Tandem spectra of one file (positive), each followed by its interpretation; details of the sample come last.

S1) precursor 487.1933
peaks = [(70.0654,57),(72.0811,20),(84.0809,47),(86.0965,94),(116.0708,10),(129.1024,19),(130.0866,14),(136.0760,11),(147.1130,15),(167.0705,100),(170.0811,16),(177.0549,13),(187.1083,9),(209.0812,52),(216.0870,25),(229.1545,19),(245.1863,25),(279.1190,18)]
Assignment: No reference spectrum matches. Ranked ion formulas (unconfirmed): C21H31N2O11+ (score 0.30, explains 97%). By mass alone: 170.0811 C8H12NO3+, 147.1130 C6H15N2O2+, 136.0760 C8H10NO+, 130.0866 C6H12NO2+, 129.1024 C6H13N2O+, 116.0708 C5H10NO2+, 86.0965 C5H12N+, 84.0809 C5H10N+, 72.0811 C4H10N+, 70.0654 C4H8N+. Possible markers: 86.0965 (leucine or isoleucine immonium), 84.0809 (lysine or pipecolate immonium), 70.0654 (proline immonium). Observed at 2.1 min.

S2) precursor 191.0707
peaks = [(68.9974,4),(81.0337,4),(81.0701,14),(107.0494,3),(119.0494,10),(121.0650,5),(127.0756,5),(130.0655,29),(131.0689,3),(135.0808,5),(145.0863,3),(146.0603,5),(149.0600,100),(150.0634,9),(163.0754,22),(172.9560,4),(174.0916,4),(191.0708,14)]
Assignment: Best ion formula, uncertain: C11H11O3+. Observed at 1.3 min.
Assigned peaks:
- 119.0494: C8H7O+ (C3H4O2 lost)
- 121.0650: C8H9O+ (C3H2O2 lost)
- 135.0808: C9H11O+ (C2O2 lost)
- 149.0600: C9H9O2+ (C2H2O lost)
- 163.0754: C10H11O2+ (CO lost)
- 191.0708: C11H11O3+ precursor

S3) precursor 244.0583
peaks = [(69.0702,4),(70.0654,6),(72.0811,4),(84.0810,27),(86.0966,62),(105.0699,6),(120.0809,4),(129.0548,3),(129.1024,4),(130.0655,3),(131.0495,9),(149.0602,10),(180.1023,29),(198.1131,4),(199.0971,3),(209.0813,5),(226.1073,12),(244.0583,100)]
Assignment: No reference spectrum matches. No confident formula. By mass alone: 130.0655 C9H8N+, 129.0548 C6H9O3+, 120.0809 C8H10N+, 105.0699 C8H9+, 86.0966 C5H12N+, 84.0810 C5H10N+, 72.0811 C4H10N+, 70.0654 C4H8N+, 69.0702 C5H9+. Possible markers: 86.0966 (leucine or isoleucine immonium), 84.0810 (lysine or pipecolate immonium). Observed at 1.9 min.

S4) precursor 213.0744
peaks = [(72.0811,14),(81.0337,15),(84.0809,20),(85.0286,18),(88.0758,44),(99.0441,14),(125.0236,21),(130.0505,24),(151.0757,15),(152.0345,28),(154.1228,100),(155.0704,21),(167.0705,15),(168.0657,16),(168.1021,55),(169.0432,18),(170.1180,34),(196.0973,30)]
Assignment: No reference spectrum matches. No confident formula. By mass alone: 168.0657 C8H10NO3+, 155.0704 C8H11O3+, 151.0757 C9H11O2+, 125.0236 C6H5O3+, 99.0441 C5H7O2+, 85.0286 C4H5O2+, 81.0337 C5H5O+. Observed at 1.3 min.

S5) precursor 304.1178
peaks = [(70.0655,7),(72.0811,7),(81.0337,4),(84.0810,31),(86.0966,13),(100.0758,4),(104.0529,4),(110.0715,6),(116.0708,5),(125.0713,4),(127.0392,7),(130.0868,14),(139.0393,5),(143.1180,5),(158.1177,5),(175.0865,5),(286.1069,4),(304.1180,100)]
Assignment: Best ion formula, uncertain: C16H18NO5+. This ion alone may not settle the call. Observed at 1.5 min.
Assigned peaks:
- 70.0655: C4H8N+
- 72.0811: C4H10N+
- 81.0337: C5H5O+
- 84.0810: C5H10N+
- 86.0966: C5H12N+
- 100.0758: C5H10NO+
- 116.0708: C5H10NO2+
- 127.0392: C6H7O3+
- 130.0868: C6H12NO2+
- 139.0393: C7H7O3+
- 286.1069: C16H16NO4+ (H2O lost)
- 304.1180: C16H18NO5+ precursor

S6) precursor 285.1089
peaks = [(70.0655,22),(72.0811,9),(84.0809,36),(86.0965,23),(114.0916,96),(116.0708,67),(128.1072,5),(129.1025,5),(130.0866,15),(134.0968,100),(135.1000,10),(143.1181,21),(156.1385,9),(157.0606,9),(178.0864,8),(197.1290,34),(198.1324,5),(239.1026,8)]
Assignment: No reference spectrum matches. Ranked ion formulas (unconfirmed): C12H17N2O6+ (score 0.70, explains 88%). Top candidate: [M+H]+ of C12H16N2O6. If C12H17N2O6+: fragments: 239.1026 C11H15N2O4+, 197.1290 C10H17N2O2+, 178.0864 C10H12NO2+, 157.0606 C6H9N2O3+, 134.0968 C9H12N+, 130.0866 C6H12NO2+, 129.1025 C6H13N2O+, 128.1072 C7H14NO+, 116.0708 C5H10NO2+, 114.0916 C6H12NO+, 86.0965 C5H12N+, 84.0809 C5H10N+, 72.0811 C4H10N+, 70.0655 C4H8N+. Observed at 2.1 min.

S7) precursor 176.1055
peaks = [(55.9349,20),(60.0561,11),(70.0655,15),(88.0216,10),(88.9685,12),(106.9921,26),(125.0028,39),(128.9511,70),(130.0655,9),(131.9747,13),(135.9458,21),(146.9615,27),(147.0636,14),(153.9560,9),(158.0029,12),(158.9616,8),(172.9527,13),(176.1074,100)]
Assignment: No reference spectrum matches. No confident formula. By mass alone: 130.0655 C9H8N+, 70.0655 C4H8N+. Possible markers: 70.0655 (proline immonium). Observed at 1.3 min.

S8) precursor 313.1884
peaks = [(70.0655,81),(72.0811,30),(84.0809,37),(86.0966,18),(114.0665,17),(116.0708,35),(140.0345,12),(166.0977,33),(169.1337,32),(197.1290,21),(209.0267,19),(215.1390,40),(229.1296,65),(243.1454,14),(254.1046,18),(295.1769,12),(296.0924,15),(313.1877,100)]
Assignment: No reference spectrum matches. No confident formula. By mass alone: 169.1337 C9H17N2O+, 166.0977 C8H12N3O+, 140.0345 C6H6NO3+, 116.0708 C5H10NO2+, 114.0665 C4H8N3O+, 86.0966 C5H12N+, 84.0809 C5H10N+, 72.0811 C4H10N+, 70.0655 C4H8N+. Possible markers: 86.0966 (leucine or isoleucine immonium), 84.0809 (lysine or pipecolate immonium), 70.0655 (proline immonium). Observed at 1.2 min.

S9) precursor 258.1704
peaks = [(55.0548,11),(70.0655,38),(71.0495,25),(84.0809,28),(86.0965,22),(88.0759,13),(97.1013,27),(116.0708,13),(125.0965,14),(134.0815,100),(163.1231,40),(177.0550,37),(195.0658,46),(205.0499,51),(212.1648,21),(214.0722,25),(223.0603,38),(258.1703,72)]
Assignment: Best ion formula, uncertain: C13H24NO4+. Observed at 2.2 min.
Assigned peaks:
- 55.0548: C4H7+
- 70.0655: C4H8N+
- 71.0495: C4H7O+
- 84.0809: C5H10N+
- 86.0965: C5H12N+
- 88.0759: C4H10NO+
- 97.1013: C7H13+
- 116.0708: C5H10NO2+
- 125.0965: C8H13O+
- 134.0815: C5H12NO3+
- 212.1648: C12H22NO2+ (CH2O2 lost)
- 258.1703: C13H24NO4+ precursor

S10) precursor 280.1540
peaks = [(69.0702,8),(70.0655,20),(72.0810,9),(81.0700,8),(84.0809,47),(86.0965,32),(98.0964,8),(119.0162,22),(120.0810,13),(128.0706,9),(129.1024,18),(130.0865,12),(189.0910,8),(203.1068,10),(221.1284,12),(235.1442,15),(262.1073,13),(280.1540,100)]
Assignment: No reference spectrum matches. No confident formula. Neutral losses: C3H9NO2 to 189.0910. By mass alone: 130.0865 C6H12NO2+, 129.1024 C6H13N2O+, 128.0706 C6H10NO2+, 120.0810 C8H10N+, 98.0964 C6H12N+, 86.0965 C5H12N+, 84.0809 C5H10N+, 81.0700 C6H9+, 72.0810 C4H10N+, 70.0655 C4H8N+, 69.0702 C5H9+. Possible markers: 120.0810 (phenylalanine immonium), 86.0965 (leucine or isoleucine immonium), 84.0809 (lysine or pipecolate immonium). Observed at 2.1 min.

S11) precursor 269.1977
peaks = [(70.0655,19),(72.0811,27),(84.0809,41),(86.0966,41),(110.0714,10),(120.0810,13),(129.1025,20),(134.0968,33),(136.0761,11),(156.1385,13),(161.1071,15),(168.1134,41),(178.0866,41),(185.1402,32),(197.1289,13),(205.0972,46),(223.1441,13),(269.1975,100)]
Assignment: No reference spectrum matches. No confident formula. By mass alone: 168.1134 C8H14N3O+, 161.1071 C10H13N2+, 156.1385 C9H18NO+, 136.0761 C8H10NO+, 134.0968 C9H12N+, 129.1025 C6H13N2O+, 120.0810 C8H10N+, 110.0714 C5H8N3+, 86.0966 C5H12N+, 84.0809 C5H10N+, 72.0811 C4H10N+, 70.0655 C4H8N+. Possible markers: 136.0761 (tyrosine immonium), 120.0810 (phenylalanine immonium), 110.0714 (histidine immonium). Observed at 2.1 min.

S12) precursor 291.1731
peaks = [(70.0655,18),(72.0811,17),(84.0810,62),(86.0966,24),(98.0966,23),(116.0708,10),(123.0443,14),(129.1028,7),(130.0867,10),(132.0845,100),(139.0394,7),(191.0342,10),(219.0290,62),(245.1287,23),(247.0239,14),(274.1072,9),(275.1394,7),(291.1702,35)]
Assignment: C13H27N2O3S+; most likely C13H26N2O3S as [M+H]+. No structure assigned. This scan alone may not settle the call. Observed at 2.2 min.
Assigned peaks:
- 70.0655: C4H8N+
- 72.0811: C4H10N+
- 84.0810: C5H10N+
- 86.0966: C5H12N+
- 98.0966: C6H12N+
- 116.0708: C5H10NO2+
- 123.0443: C7H7O2+
- 129.1028: C6H13N2O+
- 130.0867: C6H12NO2+
- 132.0845: C6H14NS+
- 139.0394: C7H7O3+

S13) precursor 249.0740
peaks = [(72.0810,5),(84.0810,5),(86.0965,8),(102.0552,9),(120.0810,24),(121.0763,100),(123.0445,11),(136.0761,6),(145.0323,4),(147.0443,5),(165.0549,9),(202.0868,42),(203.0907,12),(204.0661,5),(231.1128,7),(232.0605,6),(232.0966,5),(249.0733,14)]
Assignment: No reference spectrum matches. No confident formula. By mass alone: 123.0445 C7H7O2+, 102.0552 C4H8NO2+, 86.0965 C5H12N+, 72.0810 C4H10N+. Observed at 1.5 min.

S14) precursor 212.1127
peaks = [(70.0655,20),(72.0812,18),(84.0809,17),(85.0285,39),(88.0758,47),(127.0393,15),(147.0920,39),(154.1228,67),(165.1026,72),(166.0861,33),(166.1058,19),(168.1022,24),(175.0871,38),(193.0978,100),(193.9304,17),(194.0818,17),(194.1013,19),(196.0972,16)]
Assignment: Best ion formula, uncertain: C7H18NO6+. The call may need more than this one scan. Some main peaks are unassigned, so the spectrum may be mixed. Observed at 1.5 min.

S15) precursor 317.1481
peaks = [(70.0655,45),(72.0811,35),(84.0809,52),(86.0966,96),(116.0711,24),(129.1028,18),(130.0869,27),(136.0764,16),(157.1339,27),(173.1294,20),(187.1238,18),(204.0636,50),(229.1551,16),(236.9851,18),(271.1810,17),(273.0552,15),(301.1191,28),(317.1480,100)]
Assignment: Likely H-Leu-Tyr-OH, CC(C)CC(N)C(=O)NC(Cc1ccc(O)cc1)C(=O)O or a close isomer (C15H22N2O4, [M+Na]+). Class: Carboxylic acids and derivatives. This ion alone may not settle the call. Observed at 1.4 min.
Assigned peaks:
- 70.0655: C4H8N+
- 72.0811: C4H10N+
- 84.0809: C5H10N+
- 86.0966: C5H12N+
- 116.0711: C5H10NO2+
- 129.1028: C6H13N2O+
- 130.0869: C6H12NO2+
- 136.0764: C8H10NO+
- 157.1339: C8H17N2O+
- 173.1294: C8H17N2O2+
- 187.1238: C12H15N2+
- 204.0636: C9H11NNaO3+
- 229.1551: C11H21N2O3+ (C4HNaO lost)
- 317.1480: C15H22N2NaO4+ precursor

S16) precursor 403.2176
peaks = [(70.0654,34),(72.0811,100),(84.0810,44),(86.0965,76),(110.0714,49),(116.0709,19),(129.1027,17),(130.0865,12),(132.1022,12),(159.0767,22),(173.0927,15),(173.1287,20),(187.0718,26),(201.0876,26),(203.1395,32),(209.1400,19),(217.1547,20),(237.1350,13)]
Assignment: C17H31N4O7+; most likely C17H30N4O7 as [M+H]+. No structure assigned. This scan alone may not settle the call. Observed at 1.2 min.
Assigned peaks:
- 70.0654: C4H8N+
- 72.0811: C4H10N+
- 84.0810: C5H10N+
- 86.0965: C5H12N+
- 110.0714: C5H8N3+
- 116.0709: C5H10NO2+
- 129.1027: C6H13N2O+
- 130.0865: C6H12NO2+
- 132.1022: C6H14NO2+
- 159.0767: C6H11N2O3+
- 173.0927: C7H13N2O3+
- 173.1287: C8H17N2O2+
- 187.0718: C7H11N2O4+
- 201.0876: C8H13N2O4+
- 203.1395: C9H19N2O3+
- 209.1400: C10H17N4O+
- 217.1547: C10H21N2O3+
- 237.1350: C11H17N4O2+

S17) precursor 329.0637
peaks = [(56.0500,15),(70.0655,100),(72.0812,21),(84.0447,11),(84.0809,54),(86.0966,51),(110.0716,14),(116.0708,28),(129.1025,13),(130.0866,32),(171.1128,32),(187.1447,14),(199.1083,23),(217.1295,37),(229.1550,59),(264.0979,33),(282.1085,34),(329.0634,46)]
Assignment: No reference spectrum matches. No confident formula. By mass alone: 171.1128 C8H15N2O2+, 130.0866 C6H12NO2+, 129.1025 C6H13N2O+, 116.0708 C5H10NO2+, 110.0716 C5H8N3+, 86.0966 C5H12N+, 84.0809 C5H10N+, 84.0447 C4H6NO+, 72.0812 C4H10N+, 70.0655 C4H8N+, 56.0500 C3H6N+. Possible markers: 86.0966 (leucine or isoleucine immonium), 84.0809 (lysine or pipecolate immonium), 70.0655 (proline immonium). Observed at 1.3 min.

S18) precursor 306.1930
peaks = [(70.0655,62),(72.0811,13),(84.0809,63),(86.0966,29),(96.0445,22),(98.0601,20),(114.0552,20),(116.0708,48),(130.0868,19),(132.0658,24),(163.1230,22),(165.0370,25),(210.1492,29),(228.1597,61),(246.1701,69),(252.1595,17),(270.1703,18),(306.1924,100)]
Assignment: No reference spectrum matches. No confident formula. By mass alone: 163.1230 C10H15N2+, 132.0658 C5H10NO3+, 130.0868 C6H12NO2+, 116.0708 C5H10NO2+, 114.0552 C5H8NO2+, 98.0601 C5H8NO+, 96.0445 C5H6NO+, 86.0966 C5H12N+, 84.0809 C5H10N+, 72.0811 C4H10N+, 70.0655 C4H8N+. Possible markers: 86.0966 (leucine or isoleucine immonium), 84.0809 (lysine or pipecolate immonium), 70.0655 (proline immonium). Observed at 2.3 min.

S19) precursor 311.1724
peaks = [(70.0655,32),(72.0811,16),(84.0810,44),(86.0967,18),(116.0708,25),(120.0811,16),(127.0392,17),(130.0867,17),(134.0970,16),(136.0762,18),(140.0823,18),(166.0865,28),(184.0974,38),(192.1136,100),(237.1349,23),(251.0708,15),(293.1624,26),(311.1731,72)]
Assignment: Best ion formula, uncertain: C14H23N4O4+. This ion alone may not settle the call. Observed at 1.9 min.
Assigned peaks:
- 70.0655: C4H8N+
- 72.0811: C4H10N+
- 84.0810: C5H10N+
- 86.0967: C5H12N+
- 116.0708: C5H10NO2+
- 120.0811: C8H10N+
- 127.0392: C6H7O3+
- 130.0867: C6H12NO2+
- 134.0970: C9H12N+
- 136.0762: C8H10NO+
- 140.0823: C6H10N3O+
- 166.0865: C9H12NO2+
- 184.0974: C9H14NO3+
- 192.1136: C10H14N3O+
- 237.1349: C11H17N4O2+ (C3H6O2 lost)
- 293.1624: C14H21N4O3+ (H2O lost)
- 311.1731: C14H23N4O4+ precursor

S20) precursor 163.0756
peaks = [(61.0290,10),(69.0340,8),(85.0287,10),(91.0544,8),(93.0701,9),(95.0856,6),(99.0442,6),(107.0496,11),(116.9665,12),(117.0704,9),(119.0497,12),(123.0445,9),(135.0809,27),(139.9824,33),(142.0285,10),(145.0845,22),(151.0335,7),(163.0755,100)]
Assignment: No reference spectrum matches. No confident formula. Neutral losses: CO to 135.0809, CH2O2 to 117.0704, C6H6 to 85.0287. By mass alone: 135.0809 C9H11O+, 123.0445 C7H7O2+, 117.0704 C9H9+, 107.0496 C7H7O+, 93.0701 C7H9+, 91.0544 C7H7+, 85.0287 C4H5O2+, 69.0340 C4H5O+. Possible markers: 91.0544 (benzyl or tropylium). Observed at 1.3 min.

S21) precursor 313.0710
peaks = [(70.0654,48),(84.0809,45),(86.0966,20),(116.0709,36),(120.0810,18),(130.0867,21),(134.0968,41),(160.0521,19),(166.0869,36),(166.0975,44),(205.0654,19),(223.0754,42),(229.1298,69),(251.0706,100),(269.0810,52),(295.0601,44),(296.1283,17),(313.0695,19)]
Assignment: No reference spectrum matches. No confident formula. Neutral losses: H2O to 295.0601, CO2 to 269.0810. By mass alone: 166.0975 C8H12N3O+, 166.0869 C9H12NO2+, 134.0968 C9H12N+, 130.0867 C6H12NO2+, 120.0810 C8H10N+, 116.0709 C5H10NO2+, 86.0966 C5H12N+, 84.0809 C5H10N+, 70.0654 C4H8N+. Possible markers: 120.0810 (phenylalanine immonium), 86.0966 (leucine or isoleucine immonium), 84.0809 (lysine or pipecolate immonium). Observed at 1.8 min.

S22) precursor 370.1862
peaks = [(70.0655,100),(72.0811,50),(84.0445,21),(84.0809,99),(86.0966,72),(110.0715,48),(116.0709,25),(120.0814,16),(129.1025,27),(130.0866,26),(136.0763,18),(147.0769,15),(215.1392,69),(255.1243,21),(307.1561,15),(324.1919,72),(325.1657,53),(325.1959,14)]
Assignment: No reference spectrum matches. No confident formula. Neutral losses: CH3NO to 325.1657. By mass alone: 147.0769 C5H11N2O3+, 136.0763 C8H10NO+, 130.0866 C6H12NO2+, 129.1025 C6H13N2O+, 120.0814 C8H10N+, 116.0709 C5H10NO2+, 110.0715 C5H8N3+, 86.0966 C5H12N+, 84.0809 C5H10N+, 84.0445 C4H6NO+, 72.0811 C4H10N+, 70.0655 C4H8N+. Possible markers: 136.0763 (tyrosine immonium), 120.0814 (phenylalanine immonium), 110.0715 (histidine immonium). Observed at 2.1 min.

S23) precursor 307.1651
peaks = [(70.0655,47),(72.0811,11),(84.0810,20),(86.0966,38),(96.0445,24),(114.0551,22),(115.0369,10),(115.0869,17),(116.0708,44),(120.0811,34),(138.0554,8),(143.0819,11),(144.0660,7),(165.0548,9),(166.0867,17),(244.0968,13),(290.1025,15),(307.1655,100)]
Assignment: Best ion formula, uncertain: C16H23N2O4+. Observed at 1.7 min.
Assigned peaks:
- 70.0655: C4H8N+
- 72.0811: C4H10N+
- 84.0810: C5H10N+
- 86.0966: C5H12N+
- 96.0445: C5H6NO+
- 114.0551: C5H8NO2+
- 115.0869: C5H11N2O+
- 116.0708: C5H10NO2+
- 120.0811: C8H10N+
- 138.0554: C7H8NO2+
- 143.0819: C6H11N2O2+
- 144.0660: C6H10NO3+
- 165.0548: C9H9O3+
- 166.0867: C9H12NO2+
- 244.0968: C14H14NO3+ (C2H9NO lost)
- 307.1655: C16H23N2O4+ precursor

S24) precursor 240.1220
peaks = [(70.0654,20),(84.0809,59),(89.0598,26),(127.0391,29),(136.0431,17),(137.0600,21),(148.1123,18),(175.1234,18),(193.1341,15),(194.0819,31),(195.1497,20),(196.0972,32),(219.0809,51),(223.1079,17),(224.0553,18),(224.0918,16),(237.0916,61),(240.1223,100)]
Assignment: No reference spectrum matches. No confident formula. By mass alone: 148.1123 C10H14N+, 137.0600 C8H9O2+, 127.0391 C6H7O3+, 89.0598 C4H9O2+, 84.0809 C5H10N+, 70.0654 C4H8N+. Possible markers: 89.0598 (polyethylene glycol unit), 84.0809 (lysine or pipecolate immonium), 70.0654 (proline immonium). Observed at 1.2 min.

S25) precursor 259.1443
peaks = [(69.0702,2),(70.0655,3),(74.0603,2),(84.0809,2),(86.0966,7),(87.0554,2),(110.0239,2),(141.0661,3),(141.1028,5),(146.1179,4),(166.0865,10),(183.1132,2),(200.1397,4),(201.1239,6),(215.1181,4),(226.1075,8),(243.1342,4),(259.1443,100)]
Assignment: Best ion formula, uncertain: C15H19N2O2+. The call may need more than this one scan. Observed at 1.7 min.
Assigned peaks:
- 69.0702: C5H9+
- 70.0655: C4H8N+
- 74.0603: C3H8NO+
- 84.0809: C5H10N+
- 86.0966: C5H12N+
- 87.0554: C3H7N2O+
- 110.0239: C5H4NO2+
- 141.0661: C6H9N2O2+
- 141.1028: C7H13N2O+
- 166.0865: C9H12NO2+ (C6H7N lost)
- 183.1132: C9H15N2O2+ (C6H4 lost)
- 215.1181: C13H15N2O+ (C2H4O lost)
- 259.1443: C15H19N2O2+ precursor

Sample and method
Species: Homo sapiens
Mass spectrometer: Q Exactive
Preparation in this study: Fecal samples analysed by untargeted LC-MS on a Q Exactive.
Material: feces
Clinical group: inflammatory bowel disease
Project: IBD Stool Samples Metabolomics
MassIVE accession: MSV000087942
